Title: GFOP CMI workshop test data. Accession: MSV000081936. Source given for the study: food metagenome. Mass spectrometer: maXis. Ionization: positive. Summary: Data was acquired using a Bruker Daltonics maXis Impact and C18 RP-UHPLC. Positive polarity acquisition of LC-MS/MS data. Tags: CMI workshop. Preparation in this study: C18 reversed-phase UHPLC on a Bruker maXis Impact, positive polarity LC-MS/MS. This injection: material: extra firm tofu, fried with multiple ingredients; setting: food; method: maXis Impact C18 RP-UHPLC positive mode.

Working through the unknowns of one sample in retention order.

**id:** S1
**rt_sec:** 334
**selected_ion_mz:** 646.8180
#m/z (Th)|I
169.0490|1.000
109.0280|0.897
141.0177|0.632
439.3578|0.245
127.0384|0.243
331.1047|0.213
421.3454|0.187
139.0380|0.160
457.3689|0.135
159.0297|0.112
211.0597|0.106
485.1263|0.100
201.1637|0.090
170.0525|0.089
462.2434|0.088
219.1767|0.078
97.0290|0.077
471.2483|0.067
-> Low-mass fragments fit 127.0384 C6H7O3+, 109.0280 C6H5O2+.

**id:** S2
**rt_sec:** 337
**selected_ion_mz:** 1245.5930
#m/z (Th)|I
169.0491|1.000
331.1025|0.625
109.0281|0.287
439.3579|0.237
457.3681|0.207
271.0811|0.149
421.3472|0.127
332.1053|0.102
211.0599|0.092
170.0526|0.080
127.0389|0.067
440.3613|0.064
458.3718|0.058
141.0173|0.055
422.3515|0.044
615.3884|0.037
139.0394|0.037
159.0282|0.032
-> [M+H]+ of C60H92O27; a weak lead is Soyasaponin Ah, CC(=O)OCC1OC(OC2C(O)COC(OC3C(O)C(C)(C)CC4C5=CCC6C7(C)CCC(OC8OC(C(=O)O)C(O)C(O)C8OC8OCC(O)C(O)C8O)C(C)(CO)C7CCC6(C)C5(C)CCC43C)C2O)C(OC(C)=O)C(OC(C)=O)C1OC(C)=O or something close to it. Class: Prenol lipids.
Peak formulas, by exact mass: m/z 109.0281 C6H5O2+; m/z 127.0389 C6H7O3+; m/z 141.0173 C6H5O4+; m/z 169.0491 C8H9O4+; m/z 211.0599 C10H11O5+; m/z 271.0811 C12H15O7+; m/z 331.1025 C14H19O9+; m/z 421.3472 C30H45O+; m/z 457.3681 C30H49O3+
Possible structures for C60H92O27 [M+H]+ (probability): Soyasaponin Ah, CC(=O)OCC1OC(OC2C(O)COC(OC3C(O)C(C)(C)CC4C5=CCC6C7(C)CCC(OC8OC(C(=O)O)C(O)C(O)C8OC8OCC(O)C(O)C8O)C(C)(CO)C7CCC6(C)C5(C)CCC43C)C2O)C(OC(C)=O)C(OC(C)=O)C1OC(C)=O (69%); something else (31%)

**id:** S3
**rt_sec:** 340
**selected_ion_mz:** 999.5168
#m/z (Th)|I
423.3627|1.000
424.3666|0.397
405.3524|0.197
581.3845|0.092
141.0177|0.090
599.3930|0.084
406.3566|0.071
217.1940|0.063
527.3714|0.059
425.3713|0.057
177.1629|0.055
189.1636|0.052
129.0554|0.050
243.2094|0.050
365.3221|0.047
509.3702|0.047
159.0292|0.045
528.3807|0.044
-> C50H79O20+; most likely C50H78O20 as [M+H]+. No structure assigned. Class: Prenol lipids.
Peak formulas, by exact mass: m/z 141.0177 C6H5O4+; m/z 159.0292 C6H7O5+; m/z 177.1629 C13H21+; m/z 189.1636 C14H21+; m/z 217.1940 C16H25+; m/z 243.2094 C18H27+; m/z 423.3627 C30H47O+; m/z 581.3845 C36H53O6+; m/z 599.3930 C36H55O7+

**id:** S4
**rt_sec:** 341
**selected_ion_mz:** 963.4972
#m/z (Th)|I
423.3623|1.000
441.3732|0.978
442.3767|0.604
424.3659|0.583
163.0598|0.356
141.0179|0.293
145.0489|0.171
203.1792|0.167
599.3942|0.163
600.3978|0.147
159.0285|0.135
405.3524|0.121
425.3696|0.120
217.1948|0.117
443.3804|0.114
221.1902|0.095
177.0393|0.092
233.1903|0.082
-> Low-mass fragments fit 163.0598 C6H11O5+, 159.0285 C6H7O5+, 141.0179 C6H5O4+. Often a marker: 163.0598 (hexose oxonium); isomers are possible.

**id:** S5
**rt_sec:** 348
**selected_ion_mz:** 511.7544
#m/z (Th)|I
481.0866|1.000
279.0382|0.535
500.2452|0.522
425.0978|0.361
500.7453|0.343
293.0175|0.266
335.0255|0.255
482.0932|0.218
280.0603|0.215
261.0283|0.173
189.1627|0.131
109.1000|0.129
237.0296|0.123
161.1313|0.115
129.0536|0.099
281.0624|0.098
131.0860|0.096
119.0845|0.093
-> Low-mass fragments fit 119.0845 C9H11+.

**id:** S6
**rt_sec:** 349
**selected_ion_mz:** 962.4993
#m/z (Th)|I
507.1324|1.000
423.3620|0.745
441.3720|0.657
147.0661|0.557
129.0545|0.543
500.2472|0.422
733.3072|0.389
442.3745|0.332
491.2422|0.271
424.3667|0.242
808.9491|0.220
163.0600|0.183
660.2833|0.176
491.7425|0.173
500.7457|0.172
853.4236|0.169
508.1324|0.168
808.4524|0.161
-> Low-mass fragments fit 163.0600 C6H11O5+, 147.0661 C7H7N4+, 129.0545 C6H9O3+. Often a marker: 163.0600 (hexose oxonium); isomers are possible.

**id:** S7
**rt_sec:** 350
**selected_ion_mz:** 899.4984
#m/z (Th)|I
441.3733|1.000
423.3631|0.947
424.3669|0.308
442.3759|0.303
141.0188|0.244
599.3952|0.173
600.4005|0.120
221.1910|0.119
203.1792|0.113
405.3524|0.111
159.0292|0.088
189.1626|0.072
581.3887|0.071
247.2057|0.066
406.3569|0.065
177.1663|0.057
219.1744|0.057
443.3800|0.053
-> [M+H]+ of C46H74O17; a weak lead is CC1(C)CC(O)C2(C)CCC3(C)C(=CCC4C5(C)CCC(OC6OC(C(=O)O)C(O)C(O)C6OC6OCC(O)C(O)C6OC6OCC(O)C(O)C6O)C(C)(CO)C5CCC43C)C2C1 or something close to it.

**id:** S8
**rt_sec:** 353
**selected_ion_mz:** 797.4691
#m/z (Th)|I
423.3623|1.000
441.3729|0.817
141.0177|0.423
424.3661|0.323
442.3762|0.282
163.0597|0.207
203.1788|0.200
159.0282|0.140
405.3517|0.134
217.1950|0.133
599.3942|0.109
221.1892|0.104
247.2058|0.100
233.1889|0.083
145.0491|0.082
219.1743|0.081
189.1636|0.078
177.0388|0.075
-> [M+H]+ of C42H68O14; a weak lead is Soyasaponin III, CC1(C)CC(O)C2(C)CCC3(C)C(=CCC4C5(C)CCC(OC6OC(C(=O)O)C(O)C(O)C6OC6OC(CO)C(O)C(O)C6O)C(C)(CO)C5CCC43C)C2C1 or something close to it.
Peak formulas, by exact mass: m/z 141.0177 C6H5O4+; m/z 145.0491 C6H9O4+; m/z 159.0282 C6H7O5+; m/z 163.0597 C6H11O5+; m/z 177.0388 C6H9O6+; m/z 189.1636 C14H21+; m/z 203.1788 C15H23+; m/z 217.1950 C16H25+; m/z 219.1743 C15H23O+; m/z 221.1892 C15H25O+; m/z 233.1889 C16H25O+; m/z 247.2058 C17H27O+; m/z 405.3517 C30H45+; m/z 423.3623 C30H47O+; m/z 441.3729 C30H49O2+; m/z 599.3942 C36H55O7+
Possible structures for C42H68O14 [M+H]+ (probability): Soyasaponin III, CC1(C)CC(O)C2(C)CCC3(C)C(=CCC4C5(C)CCC(OC6OC(C(=O)O)C(O)C(O)C6OC6OC(CO)C(O)C(O)C6O)C(C)(CO)C5CCC43C)C2C1 (69%); CC1(C)CC2C3=CCC4C5(C)CCC(OC6OC(C(=O)O)C(O)C(O)C6OC6OC(CO)C(O)C(O)C6O)C(C)(CO)C5CCC4(C)C3(C)CCC2(C)CC1O (7%); something else (24%)

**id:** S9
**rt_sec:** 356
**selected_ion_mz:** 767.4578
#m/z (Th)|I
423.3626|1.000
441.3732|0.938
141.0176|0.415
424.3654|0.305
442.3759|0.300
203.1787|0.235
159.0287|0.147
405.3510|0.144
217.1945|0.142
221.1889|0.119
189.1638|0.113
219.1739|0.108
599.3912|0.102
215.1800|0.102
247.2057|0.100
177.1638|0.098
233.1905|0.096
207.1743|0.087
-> Likely Soyasaponin IV, CC1(C)CC(O)C2(C)CCC3(C)C(=CCC4C5(C)CCC(OC6OC(C(=O)O)C(O)C(O)C6OC6OCC(O)C(O)C6O)C(C)(CO)C5CCC43C)C2C1 or a close isomer (C41H66O13, [M+H]+).
Peak formulas, by exact mass: m/z 141.0176 C6H5O4+; m/z 159.0287 C6H7O5+; m/z 177.1638 C13H21+; m/z 189.1638 C14H21+; m/z 203.1787 C15H23+; m/z 207.1743 C14H23O+; m/z 217.1945 C16H25+; m/z 219.1739 C15H23O+; m/z 221.1889 C15H25O+; m/z 247.2057 C17H27O+; m/z 405.3510 C30H45+; m/z 423.3626 C30H47O+; m/z 441.3732 C30H49O2+; m/z 599.3912 C36H55O7+
Possible structures for C41H66O13 [M+H]+ (probability): Soyasaponin IV, CC1(C)CC(O)C2(C)CCC3(C)C(=CCC4C5(C)CCC(OC6OC(C(=O)O)C(O)C(O)C6OC6OCC(O)C(O)C6O)C(C)(CO)C5CCC43C)C2C1 (31%); CC1(C)CC(O)C2(C)CCC3(C)C(=CCC4C5(C)CCC(OC6OC(C(=O)O)C(O)C(O)C6OC6OC(CO)C(O)C6O)C(C)(CO)C5CCC43C)C2C1 (5%); something else (64%)

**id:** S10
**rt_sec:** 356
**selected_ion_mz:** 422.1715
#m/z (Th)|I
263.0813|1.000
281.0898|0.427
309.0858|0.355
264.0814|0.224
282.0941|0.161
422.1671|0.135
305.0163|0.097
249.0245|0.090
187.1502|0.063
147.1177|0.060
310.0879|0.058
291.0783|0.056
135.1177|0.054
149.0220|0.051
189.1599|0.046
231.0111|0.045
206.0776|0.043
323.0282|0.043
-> C23H24N3O5+; most likely C23H23N3O5 as [M+H]+. No structure assigned.
Peak formulas, by exact mass: m/z 206.0776 C6H12N3O5+; m/z 263.0813 C16H11N2O2+; m/z 309.0858 C17H13N2O4+; m/z 422.1671 C23H24N3O5+ precursor
Possible structures for C23H23N3O5 [M+H]+ (probability): CC(C)CC(NC(=O)c1cc2c([nH]c3ccccc32)c(-c2ccc(CO)o2)n1)C(=O)O (in silico) (11%); CCC(C)C(NC(=O)c1cc2c([nH]c3ccccc32)c(-c2ccc(CO)o2)n1)C(=O)O (in silico) (8%); something else (81%)

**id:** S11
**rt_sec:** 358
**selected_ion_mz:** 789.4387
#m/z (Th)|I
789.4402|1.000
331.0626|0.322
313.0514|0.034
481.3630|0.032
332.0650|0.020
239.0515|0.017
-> Likely Soyasaponin IV, CC1(C)CC(O)C2(C)CCC3(C)C(=CCC4C5(C)CCC(OC6OC(C(=O)O)C(O)C(O)C6OC6OCC(O)C(O)C6O)C(C)(CO)C5CCC43C)C2C1 or a close isomer (C41H66O13, [M+Na]+).
Peak formulas, by exact mass: m/z 239.0515 C9H12NaO6+; m/z 313.0514 C11H14NaO9+; m/z 331.0626 C11H16NaO10+; m/z 481.3630 C30H50NaO3+; m/z 789.4402 C41H66NaO13+ precursor
Possible structures for C41H66O13 [M+Na]+ (probability): Soyasaponin IV, CC1(C)CC(O)C2(C)CCC3(C)C(=CCC4C5(C)CCC(OC6OC(C(=O)O)C(O)C(O)C6OC6OCC(O)C(O)C6O)C(C)(CO)C5CCC43C)C2C1 (23%); something else (77%)

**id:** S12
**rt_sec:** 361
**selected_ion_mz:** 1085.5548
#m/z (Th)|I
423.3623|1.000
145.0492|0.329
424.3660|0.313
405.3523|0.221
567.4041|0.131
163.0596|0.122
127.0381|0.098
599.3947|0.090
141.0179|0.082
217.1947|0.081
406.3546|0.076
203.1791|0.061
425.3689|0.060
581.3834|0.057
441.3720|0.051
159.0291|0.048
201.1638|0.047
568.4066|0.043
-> Likely CC1=C(O)C(=O)CC(OC2CC(C)(C)CC3C4=CCC5C6(C)CCC(OC7OC(C(=O)O)C(O)C(O)C7OC7OC(CO)C(O)C(O)C7OC7OC(CO)C(O)C(O)C7O)C(C)(CO)C6CCC5(C)C4(C)CCC23C)O1 or a close isomer (C54H84O22, [M+H]+).
Peak formulas, by exact mass: m/z 127.0381 C6H7O3+; m/z 141.0179 C6H5O4+; m/z 145.0492 C6H9O4+; m/z 159.0291 C6H7O5+; m/z 163.0596 C6H11O5+; m/z 201.1638 C15H21+; m/z 203.1791 C15H23+; m/z 217.1947 C16H25+; m/z 423.3623 C30H47O+; m/z 441.3720 C30H49O2+; m/z 599.3947 C36H55O7+
Possible structures for C54H84O22 [M+H]+ (probability): CC1=C(O)C(=O)CC(OC2CC(C)(C)CC3C4=CCC5C6(C)CCC(OC7OC(C(=O)O)C(O)C(O)C7OC7OC(CO)C(O)C(O)C7OC7OC(CO)C(O)C(O)C7O)C(C)(CO)C6CCC5(C)C4(C)CCC23C)O1 (70%); CC1=C(O)C(=O)CC(OC23CCC(C)(C)CC2C2=CCC4C5(C)CCC(OC6OC(C(=O)O)C(O)C(O)C6OC6OC(CO)C(O)C(O)C6OC6OC(CO)C(O)C(O)C6O)C(C)(CO)C5CCC4(C)C2(C)CC3C)O1 (7%); something else (23%)

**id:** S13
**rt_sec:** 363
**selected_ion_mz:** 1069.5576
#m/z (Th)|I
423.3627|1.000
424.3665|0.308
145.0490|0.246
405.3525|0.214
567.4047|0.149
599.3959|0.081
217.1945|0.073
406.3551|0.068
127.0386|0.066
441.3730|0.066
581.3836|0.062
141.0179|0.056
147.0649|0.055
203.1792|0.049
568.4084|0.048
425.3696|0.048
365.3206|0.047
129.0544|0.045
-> Likely Soyasaponin bg, CC1=C(O)C(=O)CC(OC2CC(C)(C)CC3C4=CCC5C6(C)CCC(OC7OC(C(=O)O)C(O)C(O)C7OC7OC(CO)C(O)C(O)C7OC7OC(C)C(O)C(O)C7O)C(C)(CO)C6CCC5(C)C4(C)CCC23C)O1 or a close isomer (C54H84O21, [M+H]+).
Peak formulas, by exact mass: m/z 127.0386 C6H7O3+; m/z 129.0544 C6H9O3+; m/z 141.0179 C6H5O4+; m/z 145.0490 C6H9O4+; m/z 147.0649 C6H11O4+; m/z 203.1792 C15H23+; m/z 217.1945 C16H25+; m/z 365.3206 C27H41+; m/z 423.3627 C30H47O+; m/z 441.3730 C30H49O2+
Possible structures for C54H84O21 [M+H]+ (probability): Soyasaponin bg, CC1=C(O)C(=O)CC(OC2CC(C)(C)CC3C4=CCC5C6(C)CCC(OC7OC(C(=O)O)C(O)C(O)C7OC7OC(CO)C(O)C(O)C7OC7OC(C)C(O)C(O)C7O)C(C)(CO)C6CCC5(C)C4(C)CCC23C)O1 (72%); something else (28%)

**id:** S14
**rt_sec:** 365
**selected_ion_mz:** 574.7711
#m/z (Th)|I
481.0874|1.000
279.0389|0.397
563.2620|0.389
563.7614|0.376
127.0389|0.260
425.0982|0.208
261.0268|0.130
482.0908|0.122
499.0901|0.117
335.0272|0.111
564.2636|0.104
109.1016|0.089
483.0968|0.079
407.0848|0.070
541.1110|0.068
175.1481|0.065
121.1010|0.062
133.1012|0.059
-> Low-mass fragments fit 133.1012 C10H13+, 127.0389 C6H7O3+, 121.1010 C9H13+.

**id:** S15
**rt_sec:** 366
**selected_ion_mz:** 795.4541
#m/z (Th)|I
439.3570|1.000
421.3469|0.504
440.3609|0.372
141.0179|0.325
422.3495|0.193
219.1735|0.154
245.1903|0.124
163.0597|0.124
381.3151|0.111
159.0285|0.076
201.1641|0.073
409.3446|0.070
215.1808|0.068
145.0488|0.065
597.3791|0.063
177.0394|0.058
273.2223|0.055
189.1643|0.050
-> Likely CC1(C)CC(=O)C2(C)CCC3(C)C(=CCC4C5(C)CCC(OC6OC(C(=O)O)C(O)C(O)C6OC6OC(CO)C(O)C(O)C6O)C(C)(CO)C5CCC43C)C2C1 or a close isomer (C42H66O14, [M+H]+).
Peak formulas, by exact mass: m/z 141.0179 C6H5O4+; m/z 145.0488 C6H9O4+; m/z 159.0285 C6H7O5+; m/z 163.0597 C6H11O5+; m/z 177.0394 C6H9O6+; m/z 201.1641 C15H21+; m/z 219.1735 C15H23O+; m/z 245.1903 C17H25O+; m/z 381.3151 C27H41O+; m/z 409.3446 C29H45O+; m/z 421.3469 C30H45O+; m/z 439.3570 C30H47O2+; m/z 597.3791 C36H53O7+

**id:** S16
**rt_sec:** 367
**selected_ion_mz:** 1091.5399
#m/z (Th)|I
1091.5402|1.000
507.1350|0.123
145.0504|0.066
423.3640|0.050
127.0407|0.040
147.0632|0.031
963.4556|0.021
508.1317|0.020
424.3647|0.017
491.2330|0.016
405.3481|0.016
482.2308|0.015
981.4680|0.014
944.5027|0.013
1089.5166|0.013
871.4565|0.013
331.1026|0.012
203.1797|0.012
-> Likely Soyasaponin bg, CC1=C(O)C(=O)CC(OC2CC(C)(C)CC3C4=CCC5C6(C)CCC(OC7OC(C(=O)O)C(O)C(O)C7OC7OC(CO)C(O)C(O)C7OC7OC(C)C(O)C(O)C7O)C(C)(CO)C6CCC5(C)C4(C)CCC23C)O1 or a close isomer (C54H84O21, [M+Na]+).

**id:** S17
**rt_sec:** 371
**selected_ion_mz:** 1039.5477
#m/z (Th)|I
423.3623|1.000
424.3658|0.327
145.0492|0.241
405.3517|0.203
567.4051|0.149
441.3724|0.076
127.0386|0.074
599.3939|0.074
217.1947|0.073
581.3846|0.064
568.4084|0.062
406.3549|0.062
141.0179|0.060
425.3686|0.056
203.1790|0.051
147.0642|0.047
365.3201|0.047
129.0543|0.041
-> Likely 3-Rha(1-2)Ara(1-2)GluA-22-DDMP Soyasaponenol B (NMR), CC1=C(O)C(=O)CC(OC2CC(C)(C)CC3C4=CCC5C6(C)CCC(OC7OC(C(=O)O)C(O)C(O)C7OC7OCC(O)C(O)C7OC7OC(C)C(O)C(O)C7O)C(C)(CO)C6CCC5(C)C4(C)CCC23C)O1 or a close isomer (C53H82O20, [M+H]+). Class: Organooxygen compounds.
Peak formulas, by exact mass: m/z 127.0386 C6H7O3+; m/z 129.0543 C6H9O3+; m/z 141.0179 C6H5O4+; m/z 145.0492 C6H9O4+; m/z 147.0642 C6H11O4+; m/z 203.1790 C15H23+; m/z 217.1947 C16H25+; m/z 365.3201 C27H41+; m/z 405.3517 C30H45+; m/z 423.3623 C30H47O+; m/z 441.3724 C30H49O2+; m/z 581.3846 C36H53O6+; m/z 599.3939 C36H55O7+
Possible structures for C53H82O20 [M+H]+ (probability): 3-Rha(1-2)Ara(1-2)GluA-22-DDMP Soyasaponenol B (NMR), CC1=C(O)C(=O)CC(OC2CC(C)(C)CC3C4=CCC5C6(C)CCC(OC7OC(C(=O)O)C(O)C(O)C7OC7OCC(O)C(O)C7OC7OC(C)C(O)C(O)C7O)C(C)(CO)C6CCC5(C)C4(C)CCC23C)O1 (80%); something else (20%)

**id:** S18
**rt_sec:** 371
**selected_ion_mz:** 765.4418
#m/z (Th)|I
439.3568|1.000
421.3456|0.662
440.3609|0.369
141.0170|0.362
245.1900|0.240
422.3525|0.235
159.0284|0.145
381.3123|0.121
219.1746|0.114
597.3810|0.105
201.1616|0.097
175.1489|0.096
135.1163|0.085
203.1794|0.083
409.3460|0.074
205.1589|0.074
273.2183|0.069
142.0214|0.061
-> C41H65O13+; most likely C41H64O13 as [M+H]+. No structure assigned.
Peak formulas, by exact mass: m/z 135.1163 C10H15+; m/z 141.0170 C6H5O4+; m/z 159.0284 C6H7O5+; m/z 203.1794 C15H23+; m/z 205.1589 C14H21O+; m/z 219.1746 C15H23O+; m/z 245.1900 C17H25O+; m/z 409.3460 C29H45O+; m/z 421.3456 C30H45O+; m/z 422.3525 C30H46O+•; m/z 439.3568 C30H47O2+; m/z 597.3810 C29H57O12+

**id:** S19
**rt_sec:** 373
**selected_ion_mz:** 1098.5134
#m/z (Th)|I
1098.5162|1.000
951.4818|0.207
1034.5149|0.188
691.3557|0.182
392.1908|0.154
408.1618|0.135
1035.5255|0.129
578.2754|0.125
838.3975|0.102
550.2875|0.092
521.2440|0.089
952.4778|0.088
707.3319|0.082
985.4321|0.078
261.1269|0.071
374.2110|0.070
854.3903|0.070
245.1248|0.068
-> [M+H]+ of C56H75N9O10S2; a weak lead is CCC(C)C1NC(=O)C(Cc2c[nH]c3ccccc23)NC(=O)C(Cc2ccccc2)NC(=O)C(Cc2ccccc2)NC(=O)C2CCCN2C(=O)C(CC[S+](C)[O-])NC(=O)C(CC(C)C)NC(=O)C(CC[S+](C)[O-])NC1=O or something close to it. Class: Carboxylic acids and derivatives.
Peak formulas, by exact mass: m/z 1035.5255 C55H73N9O9S+•; m/z 1098.5162 C56H76N9O10S2+ precursor
Possible structures for C56H75N9O10S2 [M+H]+ (probability): CCC(C)C1NC(=O)C(Cc2c[nH]c3ccccc23)NC(=O)C(Cc2ccccc2)NC(=O)C(Cc2ccccc2)NC(=O)C2CCCN2C(=O)C(CC[S+](C)[O-])NC(=O)C(CC(C)C)NC(=O)C(CC[S+](C)[O-])NC1=O (41%); Cyclolinopeptide G, CCC(C)C1NC(=O)C(Cc2c[nH]c3ccccc23)NC(=O)C(Cc2ccccc2)NC(=O)C(Cc2ccccc2)NC(=O)C2CCCN2C(=O)C(CC[S+](C)[O-])NC(=O)C(C(C)CC)NC(=O)C(CC[S+](C)[O-])NC1=O (21%); something else (38%)

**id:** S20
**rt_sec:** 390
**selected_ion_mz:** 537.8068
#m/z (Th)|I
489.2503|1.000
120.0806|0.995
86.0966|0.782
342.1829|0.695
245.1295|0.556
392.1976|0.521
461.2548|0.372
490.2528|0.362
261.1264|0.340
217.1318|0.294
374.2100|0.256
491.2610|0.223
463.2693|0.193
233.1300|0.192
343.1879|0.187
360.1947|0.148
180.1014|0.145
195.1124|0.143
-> Low-mass fragments fit 120.0806 C8H10N+, 86.0966 C5H12N+. Often a marker: 120.0806 (phenylalanine immonium), 86.0966 (leucine or isoleucine immonium); isomers are possible.

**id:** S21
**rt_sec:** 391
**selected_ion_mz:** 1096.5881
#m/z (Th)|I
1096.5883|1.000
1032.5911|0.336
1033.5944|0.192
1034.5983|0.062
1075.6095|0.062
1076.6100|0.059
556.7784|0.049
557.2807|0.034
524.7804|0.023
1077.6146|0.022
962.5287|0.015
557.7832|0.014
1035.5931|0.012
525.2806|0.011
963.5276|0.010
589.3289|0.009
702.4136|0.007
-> Ion formula probably C56H83N9NaO10S+.

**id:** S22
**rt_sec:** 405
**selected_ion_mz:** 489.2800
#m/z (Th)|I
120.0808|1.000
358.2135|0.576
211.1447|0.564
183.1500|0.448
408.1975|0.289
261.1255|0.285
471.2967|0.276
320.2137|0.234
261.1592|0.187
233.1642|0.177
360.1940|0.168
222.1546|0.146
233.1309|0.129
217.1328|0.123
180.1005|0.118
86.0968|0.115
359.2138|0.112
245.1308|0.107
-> Low-mass fragments fit 120.0808 C8H10N+, 86.0968 C5H12N+. Often a marker: 120.0808 (phenylalanine immonium); isomers are possible.

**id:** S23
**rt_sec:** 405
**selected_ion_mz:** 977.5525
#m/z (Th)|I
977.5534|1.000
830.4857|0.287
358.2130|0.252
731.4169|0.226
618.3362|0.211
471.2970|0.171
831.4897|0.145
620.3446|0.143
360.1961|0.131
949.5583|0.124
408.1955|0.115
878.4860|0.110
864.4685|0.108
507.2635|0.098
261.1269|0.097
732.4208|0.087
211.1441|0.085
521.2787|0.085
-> [M+H]+ of C51H76N8O9S; a weak lead is Cyclolinopeptide E, CCC(C)C1NC(=O)C(Cc2ccccc2)NC(=O)C(C(C)CC)NC(=O)C2CCCN2C(=O)C(Cc2ccccc2)NC(=O)C(C(C)C)NC(=O)C(C(C)CC)NC(=O)C(CC[S+](C)[O-])NC1=O or something close to it. Class: Carboxylic acids and derivatives.
Peak formulas, by exact mass: m/z 949.5583 C50H77N8O8S+ (loss of CO); m/z 977.5534 C51H77N8O9S+ precursor
Possible structures for C51H76N8O9S [M+H]+ (probability): CCC(C)C1N=C(O)C(Cc2ccccc2)N=C(O)C(CC(C)C)N=C(O)C2CCCN2C(=O)C(Cc2ccccc2)N=C(O)C(C(C)C)N=C(O)C(CC(C)C)N=C(O)C(CC[S+](C)[O-])N=C1O (30%); Cyclolinopeptide E, CCC(C)C1NC(=O)C(Cc2ccccc2)NC(=O)C(C(C)CC)NC(=O)C2CCCN2C(=O)C(Cc2ccccc2)NC(=O)C(C(C)C)NC(=O)C(C(C)CC)NC(=O)C(CC[S+](C)[O-])NC1=O (10%); something else (60%)

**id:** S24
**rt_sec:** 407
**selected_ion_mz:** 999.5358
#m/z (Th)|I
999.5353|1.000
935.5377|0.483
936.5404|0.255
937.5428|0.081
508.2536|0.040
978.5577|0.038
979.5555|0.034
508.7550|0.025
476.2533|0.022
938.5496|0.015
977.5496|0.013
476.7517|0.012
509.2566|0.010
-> Ion formula probably C51H76N8NaO9S+.

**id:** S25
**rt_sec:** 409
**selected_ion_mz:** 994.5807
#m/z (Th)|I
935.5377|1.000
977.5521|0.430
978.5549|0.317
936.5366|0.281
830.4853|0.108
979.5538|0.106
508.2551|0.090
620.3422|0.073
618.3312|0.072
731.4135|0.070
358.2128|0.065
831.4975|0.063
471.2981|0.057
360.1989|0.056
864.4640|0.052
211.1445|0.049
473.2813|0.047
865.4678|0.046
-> Ion formula probably C51H80N9O9S+. Another ion of the same compound would help confirm this.
Peak formulas, by exact mass: m/z 864.4640 C45H66N7O8S+; m/z 865.4678 C49H65N6O6S+; m/z 935.5377 C49H75N8O8S+ (loss of C2H5NO); m/z 936.5366 C48H74N9O8S+ (loss of C3H6O); m/z 977.5521 C51H77N8O9S+ (loss of NH3); m/z 978.5549 C51H78N8O9S+•
